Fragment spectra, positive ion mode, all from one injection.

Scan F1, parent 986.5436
strong (>30%): 337.2269 365.2223 480.2867 986.5427 [C51H72N9O11+ precursor]
medium (5-30%): 183.1505 [C10H19N2O+] 217.1340 [C13H17N2O+] 229.1566 245.1309 252.1377 [C17H18NO+] 326.2107 366.2269 383.2315 481.2899 609.3474 627.3597 724.4092 725.4139 871.4796
Interpretation: C51H72N9O11+; most likely C51H71N9O11 as [M+H]+. No structure assigned. Class: Carboxylic acids and derivatives. This scan alone may not settle the call. Confidence 0.81. Eluted at 4.1 min.
Ranked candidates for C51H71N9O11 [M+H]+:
CCC(C)C(NC(=O)C1CCCN1C(=O)CNC(=O)C1CCCN1C(=O)C(Cc1ccccc1)NC(=O)C1CCCN1C(=O)C(Cc1ccc(O)cc1)NC(=O)C(N)C(C)C)C(=O)N1CCCC1C(=O)O, p=0.42
CC(C)CC(NC(=O)C1CCCN1C(=O)CNC(=O)C1CCCN1C(=O)C(Cc1ccccc1)NC(=O)C1CCCN1C(=O)C(Cc1ccc(O)cc1)NC(=O)C(N)C(C)C)C(=O)N1CCCC1C(=O)O (in silico), p=0.03
something else, p=0.55

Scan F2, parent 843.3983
strong (>30%): 843.3981 [C41H56N8NaO10+ precursor]
medium (5-30%): 230.1126 244.1278 245.1122 340.1617 344.1785
weak (<5%): 183.1508 [C10H19N2O+] 186.1224 213.1196 246.1151 342.1853 453.2462 455.2650 583.3216 635.3504 638.3441 653.3683 771.4231
Interpretation: C41H56N8NaO10+; most likely C41H56N8O10 as [M+Na]+. No structure assigned. This ion alone may not settle the call. Confidence 0.75. Eluted at 4.5 min.

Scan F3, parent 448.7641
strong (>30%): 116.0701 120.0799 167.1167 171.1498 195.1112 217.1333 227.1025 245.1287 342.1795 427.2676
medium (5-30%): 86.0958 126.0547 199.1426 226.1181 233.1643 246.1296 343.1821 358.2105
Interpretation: Low-mass fragments fit 116.0701 C5H10NO2+, 86.0958 C5H12N+. Possible markers: 86.0958 (leucine or isoleucine immonium). Eluted at 3.9 min.

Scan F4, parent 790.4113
strong (>30%): 229.1541 [C11H21N2O3+] 383.2281 790.4111 [C41H56N7O9+ precursor]
medium (5-30%): 120.0798 [C8H10N+] 136.0750 [C8H10NO+] 155.0813 [C7H11N2O2+] 217.1326 [C13H17N2O+] 230.1137 230.1578 233.1275 [C13H17N2O2+] 245.1263 261.1224 286.1752 384.2308 408.1900 505.2421 530.2946 627.3516
Interpretation: Likely CCC(C)C(NC(=O)C1CCCN1C(=O)CNC(=O)C1CCCN1C(=O)C(Cc1ccccc1)NC(=O)C1CCCN1C(=O)C(N)Cc1ccc(O)cc1)C(=O)O or a close isomer (C41H55N7O9, [M+H]+). Confidence 0.72. Eluted at 4.0 min.
Ranked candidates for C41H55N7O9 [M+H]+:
CCC(C)C(NC(=O)C1CCCN1C(=O)CNC(=O)C1CCCN1C(=O)C(Cc1ccccc1)NC(=O)C1CCCN1C(=O)C(N)Cc1ccc(O)cc1)C(=O)O, p=0.72
something else, p=0.28

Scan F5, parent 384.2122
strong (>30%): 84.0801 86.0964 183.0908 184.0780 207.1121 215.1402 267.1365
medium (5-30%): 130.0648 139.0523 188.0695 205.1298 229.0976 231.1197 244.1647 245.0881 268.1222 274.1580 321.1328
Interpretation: Low-mass fragments fit 86.0964 C5H12N+, 84.0801 C5H10N+. Possible markers: 86.0964 (leucine or isoleucine immonium), 84.0801 (lysine or pipecolate immonium). Ranked ion formulas (unconfirmed): C18H30N3O6+ 0.15. Eluted at 4.2 min.

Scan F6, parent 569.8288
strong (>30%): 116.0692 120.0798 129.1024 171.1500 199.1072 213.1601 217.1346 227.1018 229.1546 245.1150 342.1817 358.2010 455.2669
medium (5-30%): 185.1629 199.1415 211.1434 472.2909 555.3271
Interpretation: Low-mass fragments fit 116.0692 C5H10NO2+. Eluted at 4.3 min.

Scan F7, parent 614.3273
strong (>30%): 183.1490 [C10H19N2O+] 211.1429 261.1343 289.1288
medium (5-30%): 116.0691 184.1511 194.0551 [C8H8N3O3+] 212.1460 229.1533 [C11H21N2O3+] 244.1312 262.1362 290.1355 326.2057 341.1815 386.1814 611.3112 612.3203
weak (<5%): 461.2702
Interpretation: Tentative composition C30H44N7O7+. Confidence 0.57. Eluted at 4.5 min.

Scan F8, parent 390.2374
strong (>30%): 132.0787 188.1426 [C13H18N+]
medium (5-30%): 120.0782 130.0651 [C9H8N+] 149.0231 [C8H5O3+] 150.0209 155.0800 [C7H11N2O2+] 159.1050 160.0730 189.1482 213.1155 226.9815 231.1501 [C14H19N2O+ loss of C7H13NO3] 256.1071 277.1529 [C15H21N2O3+ loss of C6H11NO] 278.1595 328.1894 [C20H26NO3+ loss of CH6N2O] 355.1386
Interpretation: Tentative composition C21H32N3O4+. This scan alone may not settle the call. Confidence 0.76. Eluted at 4.6 min.

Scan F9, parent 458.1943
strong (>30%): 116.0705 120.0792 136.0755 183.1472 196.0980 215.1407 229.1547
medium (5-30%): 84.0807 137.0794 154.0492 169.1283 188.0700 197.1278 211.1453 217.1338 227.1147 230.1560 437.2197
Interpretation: Low-mass fragments fit 116.0705 C5H10NO2+, 84.0807 C5H10N+. Possible markers: 84.0807 (lysine or pipecolate immonium). Eluted at 4.0 min.

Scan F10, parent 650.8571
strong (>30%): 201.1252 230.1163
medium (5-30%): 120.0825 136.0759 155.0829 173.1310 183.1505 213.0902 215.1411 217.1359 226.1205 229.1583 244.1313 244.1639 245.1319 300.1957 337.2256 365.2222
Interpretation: No confident match or formula. Eluted at 4.1 min.

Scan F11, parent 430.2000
strong (>30%): 174.0574 [C7H12NO2S+] 183.1472 [C10H19N2O+] 229.1543 [C11H21N2O3+]
medium (5-30%): 81.0325 [C5H5O+] 110.0687 116.0696 [C5H10NO2+] 120.0811 [C8H10N+] 130.0502 [C5H8NO3+] 158.0784 159.0933 172.0975 [C8H14NO3+] 185.0728 197.1331 [C15H17+] 212.1148 [C7H18NO6+] 217.1390 [C10H21N2OS+] 241.1272 [C13H21O2S+ loss of C6H11N3O4] 254.0930 299.1097
Interpretation: Tentative composition C19H32N3O6S+. Class: Carboxylic acids and derivatives. This scan alone may not settle the call. Confidence 0.72. Eluted at 4.2 min.

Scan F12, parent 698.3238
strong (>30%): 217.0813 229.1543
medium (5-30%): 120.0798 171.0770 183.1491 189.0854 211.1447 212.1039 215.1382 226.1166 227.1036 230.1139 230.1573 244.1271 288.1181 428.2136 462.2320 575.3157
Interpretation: Not annotated. Eluted at 3.9 min.

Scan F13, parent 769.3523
strong (>30%): 769.3524 [C39H50N6NaO9+ precursor]
medium (5-30%): 626.2944 672.2991
weak (<5%): 169.1315 [C7H18N2NaO+] 183.1474 211.1460 215.1382 217.1338 229.1545 230.1127 233.1272 245.1259 263.1379 360.1906 398.1667 473.2809 509.2431 673.3069
Interpretation: C39H50N6NaO9+; most likely C39H50N6O9 as [M+Na]+. No structure assigned. This ion alone may not settle the call. Confidence 0.83. Eluted at 4.3 min.

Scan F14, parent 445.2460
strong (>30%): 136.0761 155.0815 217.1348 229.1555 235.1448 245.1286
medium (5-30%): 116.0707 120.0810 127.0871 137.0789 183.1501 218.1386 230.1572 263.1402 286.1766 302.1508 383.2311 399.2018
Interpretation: Mass differences fit C2H6O to 399.2018. Low-mass fragments fit 116.0707 C5H10NO2+. Eluted at 4.1 min.

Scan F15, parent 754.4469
strong (>30%): 296.1964 360.1913
medium (5-30%): 169.1333 [C9H17N2O+] 197.1280 [C10H17N2O2+] 229.1546 [C11H21N2O3+] 263.1379 297.1980 361.1942 395.2645 492.3177 754.4476 [C39H60N7O8+ precursor]
weak (<5%): 183.1478 264.1394 362.1958 367.2682 393.2477 396.2662 459.2567
Interpretation: C39H60N7O8+; most likely C39H59N7O8 as [M+H]+. No structure assigned. Class: Polypeptides. Confidence 0.88. Eluted at 4.0 min.
Ranked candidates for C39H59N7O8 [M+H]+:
CC(C)C(N)C(=O)N1CCCC1C(=O)NC(C(=O)NC(C(=O)N1CCCC1C(=O)N1CCCC1C(=O)NC(Cc1ccccc1)C(=O)O)C(C)C)C(C)C (in silico), p=0.12
something else, p=0.88

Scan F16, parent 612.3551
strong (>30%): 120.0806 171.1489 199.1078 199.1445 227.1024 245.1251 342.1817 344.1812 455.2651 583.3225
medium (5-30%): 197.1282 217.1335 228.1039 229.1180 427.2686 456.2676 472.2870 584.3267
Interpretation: Unknown. Eluted at 4.3 min.

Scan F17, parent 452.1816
strong (>30%): 339.0978 452.1799 [C19H31N3NaO6S+ precursor]
medium (5-30%): 86.0927 110.0696 116.0707 [C5H10NO2+] 129.1016 [C6H13N2O+] 148.0760 [C9H10NO+] 154.0838 155.0795 [C5H12N2NaO2+] 181.0999 217.1322 219.1517 229.1510 [C9H22N2NaO3+] 245.1291 247.1445 251.1355 [C11H20N2NaO3+] 326.1629 340.0996
Interpretation: Tentative composition C19H31N3NaO6S+. This ion alone may not settle the call. Confidence 0.57. Eluted at 4.2 min.

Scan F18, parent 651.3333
strong (>30%): 212.1028 [C9H14N3O3+] 229.1542 [C11H21N2O3+]
medium (5-30%): 167.0811 [C8H11N2O2+] 183.1487 [C10H19N2O+] 184.1061 195.0761 [C9H11N2O3+] 213.1079 230.1576 244.1291 [C10H18N3O4+] 264.1330 309.1449 343.1957 423.2225 440.2493 441.2516
weak (<5%): 147.0768 [C5H11N2O3+] 211.1450 [C11H19N2O2+] 326.1725
Interpretation: C30H47N6O10+; most likely C30H46N6O10 as [M+H]+. No structure assigned. This scan alone may not settle the call. Confidence 0.84. Eluted at 4.0 min.

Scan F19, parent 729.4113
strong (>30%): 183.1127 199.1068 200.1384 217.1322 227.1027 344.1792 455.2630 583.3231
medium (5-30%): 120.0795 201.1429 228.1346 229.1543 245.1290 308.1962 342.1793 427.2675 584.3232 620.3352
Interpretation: No confident match or formula. Eluted at 4.5 min.

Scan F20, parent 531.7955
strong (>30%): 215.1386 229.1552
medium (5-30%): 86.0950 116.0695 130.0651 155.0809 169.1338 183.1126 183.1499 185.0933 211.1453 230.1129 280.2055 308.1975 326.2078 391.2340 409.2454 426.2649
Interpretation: Low-mass fragments fit 116.0695 C5H10NO2+, 86.0950 C5H12N+. Eluted at 4.1 min.

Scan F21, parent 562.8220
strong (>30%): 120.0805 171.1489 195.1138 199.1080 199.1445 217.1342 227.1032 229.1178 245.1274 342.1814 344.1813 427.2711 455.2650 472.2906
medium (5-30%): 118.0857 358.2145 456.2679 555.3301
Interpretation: Low-mass fragments fit 118.0857 C5H12NO2+. Eluted at 4.0 min.

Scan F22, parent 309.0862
strong (>30%): 263.0809 [C16H11N2O2+ loss of CH2O2]
medium (5-30%): 94.0540 131.0708 170.0640 180.0781 205.0754 [C14H9N2+ loss of C3H4O4] 206.0835 217.0778 [C15H9N2+ loss of C2H4O4] 218.0796 221.0711 [C14H9N2O+ loss of C3H4O3] 231.1190 234.0797 235.0896 [C15H11N2O+ loss of C2H2O3] 236.0847 264.0875 265.0877 281.0927 [C16H13N2O3+ loss of CO] 309.0829
Interpretation: Likely Flazin, O=C(O)c1cc2c([nH]c3ccccc32)c(-c2ccc(CO)o2)n1 (C17H12N2O4, [M+H]+). Class: Harmala alkaloids. Confidence 0.76. Eluted at 4.3 min.
Ranked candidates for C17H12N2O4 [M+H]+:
Flazin, O=C(O)c1cc2c([nH]c3ccccc32)c(-c2ccc(CO)o2)n1, p=0.76
something else, p=0.24

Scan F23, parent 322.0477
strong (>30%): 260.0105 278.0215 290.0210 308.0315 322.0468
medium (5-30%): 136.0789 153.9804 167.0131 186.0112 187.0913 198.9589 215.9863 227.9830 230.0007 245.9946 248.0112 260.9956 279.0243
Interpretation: Mass differences fit CH4O to 290.0210. Ranked ion formulas (unconfirmed): C13H12N3O5S+ 0.32. Eluted at 4.4 min.

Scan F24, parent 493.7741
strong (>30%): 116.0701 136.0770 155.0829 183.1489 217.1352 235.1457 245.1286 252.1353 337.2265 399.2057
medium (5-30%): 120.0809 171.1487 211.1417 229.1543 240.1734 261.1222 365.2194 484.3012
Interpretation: Low-mass fragments fit 116.0701 C5H10NO2+. Eluted at 4.2 min.

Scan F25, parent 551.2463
strong (>30%): 251.1365 305.0876 420.1529 438.1606 [C21H25N3NaO6+ loss of C6H11NO] 533.2350 [C27H34N4NaO6+ loss of H2O] 551.2467 [C27H36N4NaO7+ precursor]
medium (5-30%): 86.0963 [C5H12N+] 116.0706 [C5H10NO2+] 154.0839 155.0815 229.1543 255.1129 323.0991 337.2236 341.1103 421.1553 439.1632 505.2373 [C26H34N4NaO5+ loss of CH2O2]
Interpretation: C27H36N4NaO7+; most likely C27H36N4O7 as [M+Na]+. No structure assigned. This scan alone may not settle the call. Confidence 0.78. Eluted at 4.5 min.

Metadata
Source given for the study: environmental samples
Mass spectrometer: maXis
Study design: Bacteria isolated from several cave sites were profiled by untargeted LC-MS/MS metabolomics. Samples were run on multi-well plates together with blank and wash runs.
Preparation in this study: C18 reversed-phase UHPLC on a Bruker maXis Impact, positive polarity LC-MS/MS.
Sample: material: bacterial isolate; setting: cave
Data set: Cave Bacteria Metabolic Profiling
Accession: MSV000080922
